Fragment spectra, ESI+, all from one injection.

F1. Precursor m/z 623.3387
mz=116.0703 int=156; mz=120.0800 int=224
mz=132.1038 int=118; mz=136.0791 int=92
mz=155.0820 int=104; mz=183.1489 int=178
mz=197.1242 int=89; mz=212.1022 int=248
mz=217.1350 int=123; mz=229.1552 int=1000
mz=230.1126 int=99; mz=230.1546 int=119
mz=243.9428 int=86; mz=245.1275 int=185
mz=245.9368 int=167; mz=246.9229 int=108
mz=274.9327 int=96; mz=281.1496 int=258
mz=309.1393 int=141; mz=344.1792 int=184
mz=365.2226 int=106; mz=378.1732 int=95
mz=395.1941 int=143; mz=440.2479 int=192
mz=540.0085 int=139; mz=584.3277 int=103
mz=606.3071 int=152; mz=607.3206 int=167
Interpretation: Tentative composition C29H47N6O9+. Estimated probability 0.71. RT = 2.9 min.
Annotated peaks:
116.0703 C5H10NO2+
120.0800 C8H10N+
155.0820 C7H11N2O2+
183.1489 C10H19N2O+
197.1242 C5H17N4O4+
212.1022 C9H14N3O3+
217.1350 C13H17N2O+
229.1552 C11H21N2O3+
230.1126 C9H16N3O4+
230.1546 C15H20NO+
245.1275 C14H17N2O2+
395.1941 C18H27N4O6+
440.2479 C20H34N5O6+
584.3277 C27H46N5O9+ loss of C2HN
606.3071 C29H44N5O9+ loss of NH3

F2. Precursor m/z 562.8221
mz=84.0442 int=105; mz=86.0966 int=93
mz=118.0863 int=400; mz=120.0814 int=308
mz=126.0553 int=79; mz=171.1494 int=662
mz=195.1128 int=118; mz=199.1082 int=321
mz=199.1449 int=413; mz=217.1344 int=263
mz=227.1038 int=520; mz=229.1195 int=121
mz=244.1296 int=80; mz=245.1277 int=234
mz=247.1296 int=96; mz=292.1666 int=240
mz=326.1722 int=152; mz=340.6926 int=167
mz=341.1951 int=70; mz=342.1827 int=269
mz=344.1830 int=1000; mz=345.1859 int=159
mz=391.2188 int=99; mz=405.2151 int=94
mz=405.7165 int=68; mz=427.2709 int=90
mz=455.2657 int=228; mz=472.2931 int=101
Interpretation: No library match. No confident formula. By mass alone: 118.0863 C5H12NO2+, 86.0966 C5H12N+. RT = 2.8 min

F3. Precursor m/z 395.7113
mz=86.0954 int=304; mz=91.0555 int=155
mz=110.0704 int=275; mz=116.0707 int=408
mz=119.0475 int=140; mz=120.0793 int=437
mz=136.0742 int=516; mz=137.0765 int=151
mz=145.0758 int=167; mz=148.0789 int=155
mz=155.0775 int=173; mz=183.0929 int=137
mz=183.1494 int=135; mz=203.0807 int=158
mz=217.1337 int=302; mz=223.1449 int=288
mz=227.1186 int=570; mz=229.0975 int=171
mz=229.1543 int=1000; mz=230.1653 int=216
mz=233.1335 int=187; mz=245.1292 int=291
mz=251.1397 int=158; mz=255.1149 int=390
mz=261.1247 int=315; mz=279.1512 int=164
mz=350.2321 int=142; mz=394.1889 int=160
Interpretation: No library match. No confident formula. By mass alone: 116.0707 C5H10NO2+, 86.0954 C5H12N+. Possible markers: 86.0954 (leucine or isoleucine immonium). RT = 2.8 min

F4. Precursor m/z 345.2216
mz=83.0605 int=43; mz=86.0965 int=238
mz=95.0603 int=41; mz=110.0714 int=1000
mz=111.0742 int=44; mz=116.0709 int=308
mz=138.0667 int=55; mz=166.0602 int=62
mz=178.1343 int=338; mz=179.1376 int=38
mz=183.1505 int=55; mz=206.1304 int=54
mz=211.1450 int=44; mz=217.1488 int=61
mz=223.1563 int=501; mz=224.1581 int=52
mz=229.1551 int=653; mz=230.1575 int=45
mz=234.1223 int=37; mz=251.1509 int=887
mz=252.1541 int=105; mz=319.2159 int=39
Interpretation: Reads as magnesium adduct ion (MgC13H34N2O5Na+). Estimated probability 0.51. RT = 2.7 min

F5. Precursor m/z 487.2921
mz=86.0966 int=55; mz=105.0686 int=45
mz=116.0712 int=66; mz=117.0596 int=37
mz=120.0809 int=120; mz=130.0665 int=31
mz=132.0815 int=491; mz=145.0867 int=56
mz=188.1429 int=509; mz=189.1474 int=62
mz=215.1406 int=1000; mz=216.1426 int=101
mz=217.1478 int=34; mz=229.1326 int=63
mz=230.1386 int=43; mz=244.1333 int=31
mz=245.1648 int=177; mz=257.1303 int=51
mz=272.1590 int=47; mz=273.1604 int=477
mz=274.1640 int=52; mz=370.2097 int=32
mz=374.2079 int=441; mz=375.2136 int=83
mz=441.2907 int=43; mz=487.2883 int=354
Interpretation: Ion C26H39N4O5+, likely [M+H]+ of C26H38N4O5; structure open. Estimated probability 0.76. RT = 2.9 min.
Annotated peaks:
86.0966 C5H12N+
105.0686 C8H9+
116.0712 C5H10NO2+
120.0809 C8H10N+
132.0815 C9H10N+
145.0867 C7H13O3+
188.1429 C13H18N+
229.1326 C14H17N2O+
230.1386 C11H20NO4+
245.1648 C15H21N2O+
272.1590 C12H22N3O4+
273.1604 C16H21N2O2+
487.2883 C26H39N4O5+ precursor

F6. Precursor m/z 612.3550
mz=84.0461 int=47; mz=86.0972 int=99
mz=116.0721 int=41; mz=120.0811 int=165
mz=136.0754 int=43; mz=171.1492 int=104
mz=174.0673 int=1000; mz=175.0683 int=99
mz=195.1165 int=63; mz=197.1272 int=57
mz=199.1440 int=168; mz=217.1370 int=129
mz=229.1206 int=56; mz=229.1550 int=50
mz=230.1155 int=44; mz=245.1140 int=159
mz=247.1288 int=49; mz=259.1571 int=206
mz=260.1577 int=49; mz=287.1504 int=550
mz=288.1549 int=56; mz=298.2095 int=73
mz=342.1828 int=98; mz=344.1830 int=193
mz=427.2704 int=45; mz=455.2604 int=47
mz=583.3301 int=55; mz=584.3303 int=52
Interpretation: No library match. No confident formula. By mass alone: 120.0811 C8H10N+, 86.0972 C5H12N+. Possible markers: 120.0811 (phenylalanine immonium). RT = 2.9 min

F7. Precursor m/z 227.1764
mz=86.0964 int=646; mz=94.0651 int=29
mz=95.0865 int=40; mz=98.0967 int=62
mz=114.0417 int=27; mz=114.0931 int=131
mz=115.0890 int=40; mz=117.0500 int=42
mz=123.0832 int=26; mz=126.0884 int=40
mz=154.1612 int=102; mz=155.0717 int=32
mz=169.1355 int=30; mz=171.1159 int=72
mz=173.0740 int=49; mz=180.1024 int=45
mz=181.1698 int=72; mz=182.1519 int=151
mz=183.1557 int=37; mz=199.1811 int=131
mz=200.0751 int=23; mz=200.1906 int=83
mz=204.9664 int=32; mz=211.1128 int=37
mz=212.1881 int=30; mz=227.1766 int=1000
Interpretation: Ion C12H23N2O2+, likely [M+H]+ of C12H22N2O2; structure open. This scan alone may not settle the call. Estimated probability 0.71. RT = 2.8 min.
Annotated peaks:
86.0964 C5H12N+
94.0651 C6H8N+
95.0865 C7H11+
98.0967 C6H12N+
181.1698 C11H21N2+ loss of CH2O2
182.1519 C11H20NO+ loss of CH3NO
199.1811 C11H23N2O+ loss of CO
227.1766 C12H23N2O2+ precursor
Structure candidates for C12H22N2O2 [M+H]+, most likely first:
Cyclo(L-leucyl-leucyl), CC(C)CC1NC(=O)C(CC(C)C)NC1=O: 0.40
Cyclo-(Leu-Ile), CCC(C)C1N=C(O)C(CC(C)C)N=C1O: 0.09
cyclo(L-isoleucyl-isoleucyl), CCC(C)C1NC(=O)C(C(C)CC)NC1=O: 0.05
not listed: 0.46

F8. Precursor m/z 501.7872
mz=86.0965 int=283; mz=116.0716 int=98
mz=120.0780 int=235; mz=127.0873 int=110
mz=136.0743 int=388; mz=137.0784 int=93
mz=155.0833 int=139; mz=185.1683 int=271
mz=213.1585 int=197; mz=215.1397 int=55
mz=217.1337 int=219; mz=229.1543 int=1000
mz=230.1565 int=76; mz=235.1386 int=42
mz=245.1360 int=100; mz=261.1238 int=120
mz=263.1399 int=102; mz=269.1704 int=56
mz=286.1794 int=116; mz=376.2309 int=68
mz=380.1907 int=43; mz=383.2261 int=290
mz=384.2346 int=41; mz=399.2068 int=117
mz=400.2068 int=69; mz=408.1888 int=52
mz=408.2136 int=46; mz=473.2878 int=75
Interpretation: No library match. No confident formula. By mass alone: 116.0716 C5H10NO2+, 86.0965 C5H12N+. Possible markers: 86.0965 (leucine or isoleucine immonium). RT = 2.9 min

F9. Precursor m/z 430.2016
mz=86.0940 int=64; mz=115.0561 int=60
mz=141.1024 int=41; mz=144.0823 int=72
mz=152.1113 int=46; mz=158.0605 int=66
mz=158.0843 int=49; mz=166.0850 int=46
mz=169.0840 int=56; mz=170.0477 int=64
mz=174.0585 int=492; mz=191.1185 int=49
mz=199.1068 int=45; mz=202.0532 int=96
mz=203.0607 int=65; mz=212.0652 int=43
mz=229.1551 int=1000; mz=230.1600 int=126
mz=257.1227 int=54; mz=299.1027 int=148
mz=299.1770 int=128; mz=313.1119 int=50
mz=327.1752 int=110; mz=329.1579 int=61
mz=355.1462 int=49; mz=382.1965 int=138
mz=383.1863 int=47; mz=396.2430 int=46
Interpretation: Ion C19H32N3O6S+, likely [M+H]+ of C19H31N3O6S; structure open. This scan alone may not settle the call. Estimated probability 0.85. RT = 2.9 min.
Annotated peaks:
115.0561 C6H11S+
141.1024 C7H13N2O+
144.0823 C7H14NS+
158.0605 C10H8NO+
166.0850 C9H12NO2+
170.0477 C4H12NO4S+
174.0585 C7H12NO2S+
191.1185 C11H15N2O+
199.1068 C9H15N2O3+
202.0532 C8H12NO3S+
212.0652 C8H10N3O4+
229.1551 C11H21N2O3+
299.1027 C13H19N2O4S+
327.1752 C16H27N2O3S+
382.1965 C18H28N3O6+ loss of CH4S

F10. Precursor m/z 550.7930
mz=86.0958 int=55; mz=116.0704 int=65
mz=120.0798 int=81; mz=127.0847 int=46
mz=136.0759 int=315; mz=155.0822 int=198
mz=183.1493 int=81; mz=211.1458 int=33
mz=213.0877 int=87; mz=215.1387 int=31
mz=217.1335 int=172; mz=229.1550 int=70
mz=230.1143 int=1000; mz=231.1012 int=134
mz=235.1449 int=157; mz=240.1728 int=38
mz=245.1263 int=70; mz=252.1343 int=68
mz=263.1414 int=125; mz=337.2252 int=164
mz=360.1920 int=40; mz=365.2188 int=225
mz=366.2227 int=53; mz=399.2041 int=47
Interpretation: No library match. No confident formula. By mass alone: 116.0704 C5H10NO2+, 86.0958 C5H12N+. RT = 2.7 min

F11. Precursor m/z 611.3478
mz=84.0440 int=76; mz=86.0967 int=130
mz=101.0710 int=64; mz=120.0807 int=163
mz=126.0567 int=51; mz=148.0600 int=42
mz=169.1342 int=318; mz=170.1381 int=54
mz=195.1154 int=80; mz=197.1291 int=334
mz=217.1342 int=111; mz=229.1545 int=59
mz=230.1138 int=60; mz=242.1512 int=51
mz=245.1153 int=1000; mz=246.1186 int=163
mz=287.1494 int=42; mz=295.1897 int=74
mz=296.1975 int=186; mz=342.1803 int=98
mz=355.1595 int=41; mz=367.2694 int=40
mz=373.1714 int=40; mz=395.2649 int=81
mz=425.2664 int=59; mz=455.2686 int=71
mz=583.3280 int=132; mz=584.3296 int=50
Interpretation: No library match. No confident formula. By mass alone: 120.0807 C8H10N+, 101.0710 C4H9N2O+, 86.0967 C5H12N+. Possible markers: 120.0807 (phenylalanine immonium). RT = 2.8 min

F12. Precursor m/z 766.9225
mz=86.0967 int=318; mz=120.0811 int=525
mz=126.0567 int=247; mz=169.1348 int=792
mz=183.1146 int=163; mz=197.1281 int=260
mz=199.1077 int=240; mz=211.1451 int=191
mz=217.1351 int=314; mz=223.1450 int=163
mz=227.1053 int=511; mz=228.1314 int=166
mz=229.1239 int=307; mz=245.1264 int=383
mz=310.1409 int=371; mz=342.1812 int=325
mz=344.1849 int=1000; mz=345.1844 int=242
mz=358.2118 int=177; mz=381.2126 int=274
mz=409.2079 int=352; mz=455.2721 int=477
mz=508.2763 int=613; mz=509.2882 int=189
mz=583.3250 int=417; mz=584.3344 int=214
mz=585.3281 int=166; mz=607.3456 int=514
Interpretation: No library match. No confident formula. By mass alone: 169.1348 C9H17N2O+, 120.0811 C8H10N+, 86.0967 C5H12N+. Possible markers: 120.0811 (phenylalanine immonium), 86.0967 (leucine or isoleucine immonium). RT = 3.0 min

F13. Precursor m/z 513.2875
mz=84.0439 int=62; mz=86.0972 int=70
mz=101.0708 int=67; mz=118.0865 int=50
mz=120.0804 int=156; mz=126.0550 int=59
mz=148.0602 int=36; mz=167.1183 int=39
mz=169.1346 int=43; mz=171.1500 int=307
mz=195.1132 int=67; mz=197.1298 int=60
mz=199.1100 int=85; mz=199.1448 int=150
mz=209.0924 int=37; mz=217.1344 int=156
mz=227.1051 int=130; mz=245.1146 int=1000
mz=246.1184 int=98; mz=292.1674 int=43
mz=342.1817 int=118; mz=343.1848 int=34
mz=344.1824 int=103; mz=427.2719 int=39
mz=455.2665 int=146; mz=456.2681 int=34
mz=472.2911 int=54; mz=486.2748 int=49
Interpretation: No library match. No confident formula. By mass alone: 118.0865 C5H12NO2+, 101.0708 C4H9N2O+, 86.0972 C5H12N+. RT = 2.7 min

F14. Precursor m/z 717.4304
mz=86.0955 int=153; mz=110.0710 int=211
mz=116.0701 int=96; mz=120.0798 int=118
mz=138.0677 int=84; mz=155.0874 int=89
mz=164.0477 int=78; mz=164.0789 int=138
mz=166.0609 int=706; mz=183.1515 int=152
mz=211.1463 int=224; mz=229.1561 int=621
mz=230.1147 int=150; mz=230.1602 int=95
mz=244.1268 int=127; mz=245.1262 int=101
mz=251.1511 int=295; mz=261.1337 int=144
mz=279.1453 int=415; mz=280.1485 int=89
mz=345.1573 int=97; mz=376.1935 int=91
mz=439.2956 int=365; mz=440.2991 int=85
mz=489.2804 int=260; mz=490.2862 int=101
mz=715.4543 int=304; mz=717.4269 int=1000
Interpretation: Ion C35H57N8O8+, likely [M+H]+ of C35H56N8O8; structure open. Estimated probability 0.80. RT = 2.9 min.
Annotated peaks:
86.0955 C5H12N+
110.0710 C5H8N3+
116.0701 C5H10NO2+
120.0798 C8H10N+
166.0609 C7H8N3O2+
211.1463 C16H19+
717.4269 C35H57N8O8+ precursor

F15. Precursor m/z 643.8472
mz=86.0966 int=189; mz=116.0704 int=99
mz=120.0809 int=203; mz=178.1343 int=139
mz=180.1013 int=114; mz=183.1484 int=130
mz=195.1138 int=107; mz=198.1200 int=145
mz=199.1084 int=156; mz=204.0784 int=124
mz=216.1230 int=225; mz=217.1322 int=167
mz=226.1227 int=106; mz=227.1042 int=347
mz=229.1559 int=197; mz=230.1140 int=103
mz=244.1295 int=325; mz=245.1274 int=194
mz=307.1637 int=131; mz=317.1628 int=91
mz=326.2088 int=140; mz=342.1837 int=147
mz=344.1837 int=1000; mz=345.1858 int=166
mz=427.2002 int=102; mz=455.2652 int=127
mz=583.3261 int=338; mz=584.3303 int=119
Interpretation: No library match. No confident formula. By mass alone: 120.0809 C8H10N+, 116.0704 C5H10NO2+, 86.0966 C5H12N+. Possible markers: 120.0809 (phenylalanine immonium), 86.0966 (leucine or isoleucine immonium). RT = 2.8 min

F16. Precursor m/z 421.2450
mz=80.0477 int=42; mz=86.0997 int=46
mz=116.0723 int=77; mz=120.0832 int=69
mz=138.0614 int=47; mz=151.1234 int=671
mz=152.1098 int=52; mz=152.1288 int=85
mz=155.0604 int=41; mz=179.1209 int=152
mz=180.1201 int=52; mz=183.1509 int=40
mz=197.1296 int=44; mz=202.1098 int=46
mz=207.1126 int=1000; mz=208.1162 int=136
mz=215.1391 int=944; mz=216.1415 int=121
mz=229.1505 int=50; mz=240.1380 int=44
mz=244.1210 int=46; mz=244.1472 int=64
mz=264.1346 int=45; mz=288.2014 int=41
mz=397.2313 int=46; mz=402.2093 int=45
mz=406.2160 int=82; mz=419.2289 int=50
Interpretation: Ion C21H33N4O5+, likely [M+H]+ of C21H32N4O5; structure open. Estimated probability 0.80. RT = 2.9 min.
Annotated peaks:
80.0477 C5H6N+
151.1234 C9H15N2+
155.0604 C10H7N2+
197.1296 C10H17N2O2+
207.1126 C11H15N2O2+
215.1391 C10H19N2O3+
240.1380 C16H18NO+
264.1346 C13H18N3O3+

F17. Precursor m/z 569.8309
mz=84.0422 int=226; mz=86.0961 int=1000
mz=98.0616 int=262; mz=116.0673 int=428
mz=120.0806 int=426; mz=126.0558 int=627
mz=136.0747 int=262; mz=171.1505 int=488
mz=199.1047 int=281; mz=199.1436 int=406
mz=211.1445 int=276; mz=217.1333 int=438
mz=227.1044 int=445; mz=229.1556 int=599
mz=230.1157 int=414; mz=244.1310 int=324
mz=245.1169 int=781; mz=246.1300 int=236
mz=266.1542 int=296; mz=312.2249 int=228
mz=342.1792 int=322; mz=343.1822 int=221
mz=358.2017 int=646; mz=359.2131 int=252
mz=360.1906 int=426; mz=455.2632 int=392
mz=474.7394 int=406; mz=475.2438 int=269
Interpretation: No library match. No confident formula. By mass alone: 171.1505 C9H19N2O+, 86.0961 C5H12N+. Possible markers: 86.0961 (leucine or isoleucine immonium). RT = 2.9 min

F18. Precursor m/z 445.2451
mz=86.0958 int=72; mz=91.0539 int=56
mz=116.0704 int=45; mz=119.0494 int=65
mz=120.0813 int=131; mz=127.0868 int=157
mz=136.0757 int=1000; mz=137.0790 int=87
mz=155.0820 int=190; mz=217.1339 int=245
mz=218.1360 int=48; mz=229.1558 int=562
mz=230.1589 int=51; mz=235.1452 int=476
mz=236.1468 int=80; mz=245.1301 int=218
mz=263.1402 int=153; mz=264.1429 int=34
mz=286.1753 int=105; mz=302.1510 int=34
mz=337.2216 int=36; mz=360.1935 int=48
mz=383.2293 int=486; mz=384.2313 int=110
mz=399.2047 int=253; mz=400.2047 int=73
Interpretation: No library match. No confident formula. Mass differences fit C2H6O to 399.2047. By mass alone: 120.0813 C8H10N+, 86.0958 C5H12N+. RT = 2.8 min

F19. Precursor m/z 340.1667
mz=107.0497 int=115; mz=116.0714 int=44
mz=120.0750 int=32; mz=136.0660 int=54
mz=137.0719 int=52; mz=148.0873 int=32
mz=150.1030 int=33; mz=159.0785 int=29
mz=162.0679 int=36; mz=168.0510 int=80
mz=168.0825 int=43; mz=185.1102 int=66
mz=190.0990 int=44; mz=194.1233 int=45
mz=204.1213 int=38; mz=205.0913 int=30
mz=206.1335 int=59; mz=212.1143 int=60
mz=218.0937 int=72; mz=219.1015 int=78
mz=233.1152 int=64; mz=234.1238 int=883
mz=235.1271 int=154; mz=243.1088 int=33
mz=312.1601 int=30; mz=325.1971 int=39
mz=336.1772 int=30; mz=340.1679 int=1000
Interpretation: Tentative composition C19H22N3O3+. Estimated probability 0.55. RT = 2.9 min.
Annotated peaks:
107.0497 C7H7O+
116.0714 C5H10NO2+
137.0719 C7H9N2O+
219.1015 C13H15O3+
234.1238 C12H16N3O2+
340.1679 C19H22N3O3+ precursor

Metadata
Organism listed for the study: Escherichia coli
Acquired on: maXis 4G
Extract: solid-phase extraction, methanol eluate
Material: culture supernatant
Medium: tryptic soy broth
Project: AMG Bloom Attack
Repository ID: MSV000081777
